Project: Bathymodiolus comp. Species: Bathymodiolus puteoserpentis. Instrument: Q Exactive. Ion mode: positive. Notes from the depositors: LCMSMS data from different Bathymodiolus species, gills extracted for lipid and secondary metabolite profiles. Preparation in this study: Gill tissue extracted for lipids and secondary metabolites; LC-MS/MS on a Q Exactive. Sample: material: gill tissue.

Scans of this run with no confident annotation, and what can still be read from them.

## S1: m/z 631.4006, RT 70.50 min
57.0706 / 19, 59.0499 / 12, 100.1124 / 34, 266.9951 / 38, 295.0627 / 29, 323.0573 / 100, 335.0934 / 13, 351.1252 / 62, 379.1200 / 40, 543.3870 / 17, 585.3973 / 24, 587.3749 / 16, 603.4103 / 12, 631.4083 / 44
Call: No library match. No confident formula. Mass differences fit CH2O2 to 585.3973. Fragments with one fitting formula: 100.1124 C6H14N+, 57.0706 C4H9+.

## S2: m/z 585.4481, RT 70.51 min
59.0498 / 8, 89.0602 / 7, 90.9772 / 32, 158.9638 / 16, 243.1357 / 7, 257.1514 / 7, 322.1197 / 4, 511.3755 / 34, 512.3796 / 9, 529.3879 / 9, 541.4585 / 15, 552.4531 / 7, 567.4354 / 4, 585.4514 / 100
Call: Best ion formula, uncertain: C35H62NaO5+. This spectrum alone may not be enough to confirm it.

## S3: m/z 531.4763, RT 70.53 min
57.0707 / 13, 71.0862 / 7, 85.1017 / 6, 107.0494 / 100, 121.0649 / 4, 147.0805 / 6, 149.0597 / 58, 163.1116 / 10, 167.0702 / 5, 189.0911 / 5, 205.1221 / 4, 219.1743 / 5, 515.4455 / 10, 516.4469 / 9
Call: Likely Irganox 1076, CCCCCCCCCCCCCCCCCCOC(=O)CCc1cc(C(C)(C)C)c(O)c(C(C)(C)C)c1 or a close isomer (C35H62O3, [M+H]+).
Peak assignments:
515.4455 C34H59O3+ (CH4 lost)
219.1743 C15H23O+
189.0911 C12H13O2+
167.0702 C9H11O3+
163.1116 C11H15O+
149.0597 C9H9O2+
147.0805 C10H11O+
107.0494 C7H7O+
85.1017 C6H13+
71.0862 C5H11+
57.0707 C4H9+
Candidates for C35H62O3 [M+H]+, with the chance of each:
Irganox 1076, CCCCCCCCCCCCCCCCCCOC(=O)CCc1cc(C(C)(C)C)c(O)c(C(C)(C)C)c1 (0.76)
octadecyl 3-[3,5-di(butan-2-yl)-4-hydroxyphenyl]propanoate, CCCCCCCCCCCCCCCCCCOC(=O)CCc1cc(C(C)CC)c(O)c(C(C)CC)c1 (0.04)
none of these (0.20)

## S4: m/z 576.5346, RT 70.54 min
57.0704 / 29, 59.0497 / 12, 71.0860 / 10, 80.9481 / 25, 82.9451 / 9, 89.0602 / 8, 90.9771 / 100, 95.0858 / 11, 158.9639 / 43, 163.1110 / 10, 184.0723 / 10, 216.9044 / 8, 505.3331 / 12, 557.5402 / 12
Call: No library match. No confident formula. Fragments with one fitting formula: 95.0858 C7H11+, 89.0602 C4H9O2+, 71.0860 C5H11+, 59.0497 C3H7O+, 57.0704 C4H9+.

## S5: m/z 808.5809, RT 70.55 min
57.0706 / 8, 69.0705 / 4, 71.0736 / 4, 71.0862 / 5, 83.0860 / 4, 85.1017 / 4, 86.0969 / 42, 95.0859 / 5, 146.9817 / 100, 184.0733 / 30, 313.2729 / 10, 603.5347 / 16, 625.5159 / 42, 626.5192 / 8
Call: Best ion formula, uncertain: C44H84NNaO8P+.
Peak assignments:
146.9817 C2H5NaO4P+
95.0859 C7H11+
86.0969 C5H12N+
83.0860 C6H11+
71.0862 C5H11+
57.0706 C4H9+

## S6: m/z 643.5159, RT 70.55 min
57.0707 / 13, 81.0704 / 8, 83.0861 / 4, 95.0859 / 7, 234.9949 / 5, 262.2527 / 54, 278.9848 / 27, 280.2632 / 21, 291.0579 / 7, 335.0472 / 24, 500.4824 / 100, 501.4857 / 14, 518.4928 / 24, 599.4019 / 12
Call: Tentatively CCCCCCCCCC=CCCC=CC(O)C(COP(=O)(O)CCN)NC(=O)CCCCCCCCCCCCCCC or a related isomer (C36H71N2O5P, [M+H]+).
Peak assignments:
518.4928 C34H64NO2+
500.4824 C34H62NO+
262.2527 C18H32N+
95.0859 C7H11+
83.0861 C6H11+
81.0704 C6H9+
57.0707 C4H9+
Candidates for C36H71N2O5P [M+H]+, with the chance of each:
CCCCCCCCCC=CCCC=CC(O)C(COP(=O)(O)CCN)NC(=O)CCCCCCCCCCCCCCC (0.37)
none of these (0.63)

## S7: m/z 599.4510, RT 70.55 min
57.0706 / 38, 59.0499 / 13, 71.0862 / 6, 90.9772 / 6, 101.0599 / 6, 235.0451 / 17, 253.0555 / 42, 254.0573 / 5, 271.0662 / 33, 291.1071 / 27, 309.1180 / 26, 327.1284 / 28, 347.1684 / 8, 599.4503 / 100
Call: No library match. No confident formula. Fragments with one fitting formula: 101.0599 C5H9O2+, 71.0862 C5H11+, 59.0499 C3H7O+, 57.0706 C4H9+.

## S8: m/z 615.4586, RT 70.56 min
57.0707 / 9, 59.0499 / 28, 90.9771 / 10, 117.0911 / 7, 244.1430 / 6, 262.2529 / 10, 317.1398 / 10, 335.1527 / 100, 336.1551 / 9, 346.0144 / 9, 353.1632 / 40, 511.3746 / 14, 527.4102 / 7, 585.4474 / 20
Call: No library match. No confident formula. Fragments with one fitting formula: 117.0911 C6H13O2+.
